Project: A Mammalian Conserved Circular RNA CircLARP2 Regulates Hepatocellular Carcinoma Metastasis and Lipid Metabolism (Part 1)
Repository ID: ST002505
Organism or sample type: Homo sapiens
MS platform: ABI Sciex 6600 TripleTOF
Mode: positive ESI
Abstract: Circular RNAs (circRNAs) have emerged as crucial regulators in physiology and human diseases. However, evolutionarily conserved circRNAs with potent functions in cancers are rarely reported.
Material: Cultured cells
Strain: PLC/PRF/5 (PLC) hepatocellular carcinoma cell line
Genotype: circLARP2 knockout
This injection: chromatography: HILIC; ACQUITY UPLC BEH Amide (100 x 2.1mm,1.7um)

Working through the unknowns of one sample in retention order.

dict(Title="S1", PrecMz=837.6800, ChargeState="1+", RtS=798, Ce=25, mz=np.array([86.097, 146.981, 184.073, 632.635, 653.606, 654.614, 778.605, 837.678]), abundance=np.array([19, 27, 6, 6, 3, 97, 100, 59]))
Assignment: The ion is C47H95N2NaO6P+.

dict(Title="S2", PrecMz=766.6551, ChargeState="1+", RtS=798, Ce=25, mz=np.array([86.097, 146.982, 184.073, 236.237, 252.268, 264.268, 282.279, 586.590, 588.606, 604.602, 640.599, 641.602, 642.605, 707.497]), abundance=np.array([3, 16, 21, 11, 8, 100, 7, 9, 6, 6, 4, 6, 63, 10]), ion=["", "", "C9H12O4+•", "C16H30N+", "C17H34N+", "C18H34N+", "C18H36NO+", "", "C40H78NO+", "C40H78NO2+", "", "", "C39H80NO5+", ""])
Assignment: Ion C46H88NO7+, likely [M+H-H2O]+ of C46H89NO8; structure open.

dict(Title="S3", PrecMz=810.6809, ChargeState="1+", RtS=798, Ce=25, mz=np.array([86.097, 146.981, 184.073, 250.253, 262.252, 264.268, 280.263, 605.549, 612.606, 627.532, 627.585, 630.617, 751.555, 792.670]), abundance=np.array([8, 18, 24, 7, 100, 28, 9, 4, 12, 8, 6, 22, 14, 14]), ion=["C5H12N+", "", "C9H12O4+•", "C17H32N+", "C18H32N+", "C18H34N+", "C18H34NO+", "C39H73O4+", "", "", "", "C42H80NO2+", "", "C48H90NO7+ (H2O lost)"])
Assignment: Likely the lipid HexCer 42:2;O2 (C48H91NO8, [M+H]+).
